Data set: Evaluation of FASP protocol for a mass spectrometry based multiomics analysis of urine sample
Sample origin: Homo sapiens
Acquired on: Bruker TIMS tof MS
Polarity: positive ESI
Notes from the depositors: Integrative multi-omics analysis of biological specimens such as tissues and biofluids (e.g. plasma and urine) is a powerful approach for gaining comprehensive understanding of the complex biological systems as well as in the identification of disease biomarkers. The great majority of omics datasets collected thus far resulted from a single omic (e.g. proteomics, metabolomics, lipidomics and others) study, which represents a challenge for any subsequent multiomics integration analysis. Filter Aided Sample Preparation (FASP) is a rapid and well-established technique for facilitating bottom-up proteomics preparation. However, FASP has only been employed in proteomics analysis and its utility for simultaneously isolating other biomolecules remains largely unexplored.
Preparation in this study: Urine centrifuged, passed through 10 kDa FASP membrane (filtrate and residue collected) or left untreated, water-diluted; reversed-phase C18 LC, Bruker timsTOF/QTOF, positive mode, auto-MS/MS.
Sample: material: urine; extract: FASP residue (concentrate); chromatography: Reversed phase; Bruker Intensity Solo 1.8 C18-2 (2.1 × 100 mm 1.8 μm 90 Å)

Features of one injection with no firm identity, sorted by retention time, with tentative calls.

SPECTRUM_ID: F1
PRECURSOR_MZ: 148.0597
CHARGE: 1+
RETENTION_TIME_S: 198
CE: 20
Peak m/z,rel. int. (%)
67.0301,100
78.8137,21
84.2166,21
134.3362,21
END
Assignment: Tentative composition C5H10NO4+. This scan alone may not settle the call. Some main peaks are unassigned, so the spectrum may be mixed.

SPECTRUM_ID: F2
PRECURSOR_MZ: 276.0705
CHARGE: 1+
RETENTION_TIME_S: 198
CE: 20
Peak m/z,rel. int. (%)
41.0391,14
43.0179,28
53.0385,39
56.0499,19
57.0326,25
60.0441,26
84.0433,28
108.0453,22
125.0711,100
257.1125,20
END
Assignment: Tentative composition C10H14NO8+. The call may need more than this one scan.
Assigned peaks: 84.0433 C4H6NO+ (C6H8O7 lost); 60.0441 C2H6NO+; 57.0326 C3H5O+; 56.0499 C3H6N+; 53.0385 C4H5+; 43.0179 C2H3O+; 41.0391 C3H5+

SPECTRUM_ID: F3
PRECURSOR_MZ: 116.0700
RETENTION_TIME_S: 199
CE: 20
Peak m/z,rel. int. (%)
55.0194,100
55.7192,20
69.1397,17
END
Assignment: Tentative composition C5H10NO2+. This scan alone may not settle the call. Some main peaks are unassigned, so the spectrum may be mixed.

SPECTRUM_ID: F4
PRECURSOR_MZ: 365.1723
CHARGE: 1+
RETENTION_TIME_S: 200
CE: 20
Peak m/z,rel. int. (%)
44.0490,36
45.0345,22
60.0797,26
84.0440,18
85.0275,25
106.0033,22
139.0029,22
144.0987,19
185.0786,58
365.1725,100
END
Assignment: By mass alone: 85.0275 C4H5O2+, 84.0440 C4H6NO+, 44.0490 C2H6N+. Commonly read as 85.0275 (the acylcarnitine marker), 84.0440 (glutamate or glutamine fragment), though other structures fit. No confident formula. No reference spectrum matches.

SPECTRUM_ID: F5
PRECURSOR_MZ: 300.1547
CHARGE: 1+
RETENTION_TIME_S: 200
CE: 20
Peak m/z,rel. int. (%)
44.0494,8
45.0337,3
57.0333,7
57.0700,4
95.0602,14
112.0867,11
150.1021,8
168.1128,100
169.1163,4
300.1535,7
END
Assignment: C13H22N3O5+; most likely C13H21N3O5 as [M+H]+. No structure assigned.
Structure candidates for C13H21N3O5 [M+H]+, most likely first: CCC(=O)NCCc1cn(C2OC(CO)C(O)C2O)cn1 (41%); other (59%)
Assigned peaks: 300.1535 precursor; 168.1128 C8H14N3O+ (C5H8O4 lost); 150.1021 C8H12N3+ (C5H10O5 lost); 112.0867 C5H10N3+ (C8H12O5 lost); 95.0602 C5H7N2+; 57.0333 C3H5O+; 44.0494 C2H6N+

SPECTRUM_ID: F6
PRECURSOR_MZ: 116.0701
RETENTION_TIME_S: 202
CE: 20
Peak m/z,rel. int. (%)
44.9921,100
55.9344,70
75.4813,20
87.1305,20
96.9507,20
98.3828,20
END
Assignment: Tentative composition C5H10NO2+. Some main peaks are unassigned, so the spectrum may be mixed.

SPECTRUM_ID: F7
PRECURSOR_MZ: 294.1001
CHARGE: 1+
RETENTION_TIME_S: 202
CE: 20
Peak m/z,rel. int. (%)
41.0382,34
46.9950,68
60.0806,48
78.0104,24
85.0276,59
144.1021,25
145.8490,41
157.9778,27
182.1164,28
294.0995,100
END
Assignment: By mass alone: 85.0276 C4H5O2+, 60.0806 C3H10N+, 41.0382 C3H5+. Commonly read as 85.0276 (the acylcarnitine marker), though other structures fit. No confident formula. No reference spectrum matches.

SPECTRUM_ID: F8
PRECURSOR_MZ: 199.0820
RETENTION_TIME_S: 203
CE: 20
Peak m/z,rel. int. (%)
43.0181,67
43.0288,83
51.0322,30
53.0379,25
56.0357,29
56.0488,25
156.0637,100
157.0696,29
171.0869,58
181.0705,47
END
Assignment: C7H11N4O3+; most likely C7H10N4O3 as [M+H]+. No structure assigned. This scan alone may not settle the call.
Assigned peaks: 181.0705 C7H9N4O2+ (H2O lost); 171.0869 C6H11N4O2+ (CO lost); 156.0637 C5H8N4O2+•; 56.0488 C3H6N+ (C4H5N3O3 lost); 53.0379 C4H5+ (C3H6N4O3 lost); 43.0181 C2H3O+ (C5H8N4O2 lost)
